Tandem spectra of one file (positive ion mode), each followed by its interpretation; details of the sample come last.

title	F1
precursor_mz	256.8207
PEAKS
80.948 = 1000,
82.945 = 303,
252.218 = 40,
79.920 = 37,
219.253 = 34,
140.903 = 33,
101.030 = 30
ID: Likely inorganic or metal-containing ion. Estimated probability 0.80. Observed at 1.9 min.

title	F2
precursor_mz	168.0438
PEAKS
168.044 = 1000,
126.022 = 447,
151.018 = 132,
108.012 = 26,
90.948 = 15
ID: Likely formula C3H9N3O3S ([M+H]+, ion C3H10N3O3S+). This spectrum alone may not be enough to confirm it. Estimated probability 0.70. Observed at 2.0 min.
Ranked candidates for C3H9N3O3S [M+H]+: 2-carbamimidamidoethanesulfonic acid, N=C(N)NCCS(=O)(=O)O: 49% | not listed: 51%
Assigned peaks: 108.012: C2H6NO2S+ loss of CH4N2O | 126.022: C2H8NO3S+ loss of CH2N2 | 151.018: C3H7N2O3S+ loss of NH3 | 168.044: precursor

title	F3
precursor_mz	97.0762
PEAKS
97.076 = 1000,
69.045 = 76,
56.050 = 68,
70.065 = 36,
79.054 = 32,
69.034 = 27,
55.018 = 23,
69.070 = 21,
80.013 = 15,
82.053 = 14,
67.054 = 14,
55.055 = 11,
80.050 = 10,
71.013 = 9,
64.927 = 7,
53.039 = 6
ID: Tentative composition C5H9N2+. Estimated probability 0.85. Observed at 2.2 min.
Assigned peaks: 53.039: C4H5+ loss of CH4N2 | 55.055: C4H7+ loss of CH2N2 | 56.050: C3H6N+ loss of C2H3N | 69.045: C3H5N2+ loss of C2H4 | 70.065: C4H8N+ loss of HCN | 80.050: C5H6N+ loss of NH3 | 97.076: precursor

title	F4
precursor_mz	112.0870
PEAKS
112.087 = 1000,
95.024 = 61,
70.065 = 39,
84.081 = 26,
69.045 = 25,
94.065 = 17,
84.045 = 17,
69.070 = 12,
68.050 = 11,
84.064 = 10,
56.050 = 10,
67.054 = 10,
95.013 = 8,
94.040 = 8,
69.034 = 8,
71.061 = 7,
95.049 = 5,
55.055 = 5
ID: Likely formula C5H9N3 ([M+H]+, ion C5H10N3+). Observed at 2.2 min.

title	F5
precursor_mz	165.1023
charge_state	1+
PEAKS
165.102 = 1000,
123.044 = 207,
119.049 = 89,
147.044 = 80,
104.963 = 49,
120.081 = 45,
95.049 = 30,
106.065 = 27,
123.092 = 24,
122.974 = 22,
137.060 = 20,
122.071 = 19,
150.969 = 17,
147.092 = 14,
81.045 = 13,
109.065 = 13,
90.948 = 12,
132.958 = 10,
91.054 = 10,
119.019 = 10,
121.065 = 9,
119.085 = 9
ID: Ion formula C9H13N2O+; adduct and structure open. Observed at 2.4 min.

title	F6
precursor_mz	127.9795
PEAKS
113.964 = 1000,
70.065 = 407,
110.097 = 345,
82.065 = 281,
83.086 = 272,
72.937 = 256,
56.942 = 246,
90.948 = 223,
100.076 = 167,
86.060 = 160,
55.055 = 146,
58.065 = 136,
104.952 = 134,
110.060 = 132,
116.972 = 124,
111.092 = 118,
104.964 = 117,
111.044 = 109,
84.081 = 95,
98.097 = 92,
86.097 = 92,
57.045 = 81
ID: Likely iron adduct ion: FeC3H6NO+. Estimated probability 0.97. Observed at 2.5 min.

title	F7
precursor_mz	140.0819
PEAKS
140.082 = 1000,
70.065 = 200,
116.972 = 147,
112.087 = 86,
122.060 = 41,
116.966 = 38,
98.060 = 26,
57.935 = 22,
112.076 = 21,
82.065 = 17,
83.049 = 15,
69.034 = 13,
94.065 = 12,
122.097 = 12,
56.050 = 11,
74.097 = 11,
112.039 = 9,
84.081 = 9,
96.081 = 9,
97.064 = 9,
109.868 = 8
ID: Likely formula C6H9N3O ([M+H]+, ion C6H10N3O+). Estimated probability 0.82. Observed at 2.9 min.
Assigned peaks: 56.050: C3H6N+ loss of C3H4N2O | 69.034: C4H5O+ loss of C2H5N3 | 70.065: C4H8N+ loss of C2H2N2O | 82.065: C5H8N+ loss of CH2N2O | 83.049: C5H7O+ loss of CH3N3 | 84.081: C5H10N+ loss of CN2O | 98.060: C5H8NO+ loss of CH2N2 | 112.087: C5H10N3+ loss of CO | 140.082: precursor

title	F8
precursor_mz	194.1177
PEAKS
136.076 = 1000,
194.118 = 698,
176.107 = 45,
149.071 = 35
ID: Likely formula C11H15NO2 ([M+H]+, ion C11H16NO2+). Estimated probability 0.89. Observed at 3.0 min.
Ranked candidates for C11H15NO2 [M+H]+: 4-(4-methoxyanilino)butan-2-one, COc1ccc(NCCC(C)=O)cc1: 14% | not listed: 86%
Assigned peaks: 136.076: C8H10NO+ loss of C3H6O | 176.107: C11H14NO+ loss of H2O | 194.118: precursor

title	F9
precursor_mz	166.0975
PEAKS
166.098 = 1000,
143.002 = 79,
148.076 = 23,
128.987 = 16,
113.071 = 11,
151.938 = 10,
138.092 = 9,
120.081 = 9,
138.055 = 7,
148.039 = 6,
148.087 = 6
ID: Tentative composition C8H12N3O+. A better scan would help confirm this. Observed at 3.0 min.

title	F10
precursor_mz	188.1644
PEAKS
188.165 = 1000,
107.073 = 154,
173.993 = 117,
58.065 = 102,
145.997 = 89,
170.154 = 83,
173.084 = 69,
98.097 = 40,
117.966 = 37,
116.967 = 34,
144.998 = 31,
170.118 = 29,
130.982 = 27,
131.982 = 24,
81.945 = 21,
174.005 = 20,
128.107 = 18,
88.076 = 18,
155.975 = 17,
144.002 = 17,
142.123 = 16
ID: Ion formula C10H22NO2+; adduct and structure open. Observed at 3.0 min.

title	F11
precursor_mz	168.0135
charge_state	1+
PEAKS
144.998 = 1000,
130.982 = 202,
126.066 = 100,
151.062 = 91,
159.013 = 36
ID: Unknown. Observed at 3.0 min.

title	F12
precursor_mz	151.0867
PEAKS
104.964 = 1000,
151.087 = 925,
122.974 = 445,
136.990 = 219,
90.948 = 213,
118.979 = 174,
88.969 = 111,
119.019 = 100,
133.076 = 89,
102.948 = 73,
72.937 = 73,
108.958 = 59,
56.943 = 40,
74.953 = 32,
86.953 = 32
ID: Ion formula C8H11N2O+; adduct and structure open. Another ion of the same compound would help confirm this. Some main peaks are unassigned, so the spectrum may be mixed. Observed at 3.1 min.

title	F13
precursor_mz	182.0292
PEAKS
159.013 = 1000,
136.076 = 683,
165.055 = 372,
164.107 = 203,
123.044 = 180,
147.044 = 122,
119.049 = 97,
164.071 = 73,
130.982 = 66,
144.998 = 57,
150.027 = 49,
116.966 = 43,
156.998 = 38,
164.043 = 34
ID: By mass alone: 123.044 C7H7O2+. Observed at 3.2 min.

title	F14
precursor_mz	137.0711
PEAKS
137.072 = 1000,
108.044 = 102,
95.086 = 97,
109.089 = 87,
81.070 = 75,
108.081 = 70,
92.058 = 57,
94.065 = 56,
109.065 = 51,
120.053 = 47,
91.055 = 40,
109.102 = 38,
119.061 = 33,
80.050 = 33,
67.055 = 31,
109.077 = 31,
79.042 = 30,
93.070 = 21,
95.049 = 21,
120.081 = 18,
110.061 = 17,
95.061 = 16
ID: Ion formula C7H9N2O+; adduct and structure open. Observed at 3.2 min.

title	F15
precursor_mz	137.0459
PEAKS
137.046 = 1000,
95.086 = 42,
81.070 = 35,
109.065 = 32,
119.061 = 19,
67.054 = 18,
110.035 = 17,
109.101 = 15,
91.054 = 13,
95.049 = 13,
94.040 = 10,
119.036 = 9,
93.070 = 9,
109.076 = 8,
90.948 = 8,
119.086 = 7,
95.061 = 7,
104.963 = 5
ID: Tentative composition C5H5N4O+. Observed at 3.7 min.

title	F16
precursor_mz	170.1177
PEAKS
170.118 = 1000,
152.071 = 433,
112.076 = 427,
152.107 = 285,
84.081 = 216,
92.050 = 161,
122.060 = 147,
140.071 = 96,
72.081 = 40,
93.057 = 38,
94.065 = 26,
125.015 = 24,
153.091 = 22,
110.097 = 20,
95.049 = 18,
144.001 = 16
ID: Likely formula C9H15NO2 ([M+H]+, ion C9H16NO2+). Estimated probability 0.82. Observed at 3.9 min.
Assigned peaks: 72.081: C4H10N+ loss of C5H6O2 | 84.081: C5H10N+ loss of C4H6O2 | 92.050: C6H6N+ loss of C3H10O2 | 94.065: C6H8N+ loss of C3H8O2 | 95.049: C6H7O+ loss of C3H9NO | 110.097: C7H12N+ loss of C2H4O2 | 112.076: C6H10NO+ loss of C3H6O | 122.060: C7H8NO+ loss of C2H8O | 140.071: C7H10NO2+ loss of C2H6 | 152.107: C9H14NO+ loss of H2O | 153.091: C9H13O2+ loss of NH3 | 170.118: precursor

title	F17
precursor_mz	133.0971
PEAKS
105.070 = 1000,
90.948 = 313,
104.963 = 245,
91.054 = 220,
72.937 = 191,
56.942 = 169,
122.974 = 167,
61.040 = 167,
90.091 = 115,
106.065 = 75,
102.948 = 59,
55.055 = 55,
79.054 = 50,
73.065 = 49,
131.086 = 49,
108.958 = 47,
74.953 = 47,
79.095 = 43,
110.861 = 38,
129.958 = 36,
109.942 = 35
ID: Tentative composition C5H13N2O2+. Another ion of the same compound would help confirm this. Observed at 4.1 min.

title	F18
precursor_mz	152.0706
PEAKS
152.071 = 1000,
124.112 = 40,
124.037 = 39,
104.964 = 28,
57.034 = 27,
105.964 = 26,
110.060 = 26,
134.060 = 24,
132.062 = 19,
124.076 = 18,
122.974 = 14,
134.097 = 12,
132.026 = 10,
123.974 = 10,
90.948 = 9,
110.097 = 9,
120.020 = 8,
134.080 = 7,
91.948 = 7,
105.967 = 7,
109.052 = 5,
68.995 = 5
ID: Ion formula C8H10NO2+; adduct and structure open. Observed at 4.3 min.

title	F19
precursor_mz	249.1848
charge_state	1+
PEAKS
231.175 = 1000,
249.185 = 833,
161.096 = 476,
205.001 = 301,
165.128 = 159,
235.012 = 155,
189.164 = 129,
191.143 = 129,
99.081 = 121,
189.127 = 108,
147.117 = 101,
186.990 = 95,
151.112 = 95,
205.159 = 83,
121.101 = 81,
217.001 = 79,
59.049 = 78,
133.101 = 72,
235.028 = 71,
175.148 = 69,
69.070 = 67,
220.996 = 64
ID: Likely formula C16H24O2 ([M+H]+, ion C16H25O2+). Estimated probability 0.78. Observed at 4.3 min.
Assigned peaks: 59.049: C3H7O+ loss of C13H18O | 69.070: C5H9+ loss of C11H16O2 | 99.081: C6H11O+ loss of C10H14O | 121.101: C9H13+ loss of C7H12O2 | 133.101: C10H13+ loss of C6H12O2 | 147.117: C11H15+ loss of C5H10O2 | 151.112: C10H15O+ loss of C6H10O | 161.096: C11H13O+ loss of C5H12O | 165.128: C11H17O+ loss of C5H8O | 175.148: C13H19+ loss of C3H6O2 | 189.127: C13H17O+ loss of C3H8O | 189.164: C14H21+ loss of C2H4O2 | 191.143: C13H19O+ loss of C3H6O | 205.159: C14H21O+ loss of C2H4O | 231.175: C16H23O+ loss of H2O | 249.185: precursor

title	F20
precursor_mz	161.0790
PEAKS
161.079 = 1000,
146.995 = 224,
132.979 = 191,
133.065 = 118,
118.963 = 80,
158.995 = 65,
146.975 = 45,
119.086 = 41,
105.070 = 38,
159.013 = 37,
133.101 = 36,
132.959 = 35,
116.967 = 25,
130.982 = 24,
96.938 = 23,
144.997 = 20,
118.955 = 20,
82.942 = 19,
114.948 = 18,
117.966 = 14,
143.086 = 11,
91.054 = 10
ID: No annotation. Observed at 4.6 min.

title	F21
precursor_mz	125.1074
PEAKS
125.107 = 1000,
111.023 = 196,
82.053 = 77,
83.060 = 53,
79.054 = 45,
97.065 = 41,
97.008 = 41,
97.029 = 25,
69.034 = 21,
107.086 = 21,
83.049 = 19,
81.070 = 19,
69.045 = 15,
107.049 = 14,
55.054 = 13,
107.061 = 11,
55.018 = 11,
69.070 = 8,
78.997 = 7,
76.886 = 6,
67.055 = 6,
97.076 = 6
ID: Tentative composition C7H13N2+. Observed at 5.2 min.

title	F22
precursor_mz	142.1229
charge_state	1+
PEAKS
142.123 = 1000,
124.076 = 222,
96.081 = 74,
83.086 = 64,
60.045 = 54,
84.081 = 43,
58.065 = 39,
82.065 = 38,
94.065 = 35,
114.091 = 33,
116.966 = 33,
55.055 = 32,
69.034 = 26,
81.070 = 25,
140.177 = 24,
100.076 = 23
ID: Tentative composition C8H16NO+. Estimated probability 0.88. Observed at 5.4 min.
Assigned peaks: 55.055: C4H7+ loss of C4H9NO | 58.065: C3H8N+ loss of C5H8O | 60.045: C2H6NO+ loss of C6H10 | 69.034: C4H5O+ loss of C4H11N | 81.070: C6H9+ loss of C2H7NO | 82.065: C5H8N+ loss of C3H8O | 83.086: C6H11+ loss of C2H5NO | 84.081: C5H10N+ loss of C3H6O | 94.065: C6H8N+ loss of C2H8O | 96.081: C6H10N+ loss of C2H6O | 100.076: C5H10NO+ loss of C3H6 | 114.091: C6H12NO+ loss of C2H4 | 142.123: precursor

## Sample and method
Mass spectrometer: Q Exactive HF
Study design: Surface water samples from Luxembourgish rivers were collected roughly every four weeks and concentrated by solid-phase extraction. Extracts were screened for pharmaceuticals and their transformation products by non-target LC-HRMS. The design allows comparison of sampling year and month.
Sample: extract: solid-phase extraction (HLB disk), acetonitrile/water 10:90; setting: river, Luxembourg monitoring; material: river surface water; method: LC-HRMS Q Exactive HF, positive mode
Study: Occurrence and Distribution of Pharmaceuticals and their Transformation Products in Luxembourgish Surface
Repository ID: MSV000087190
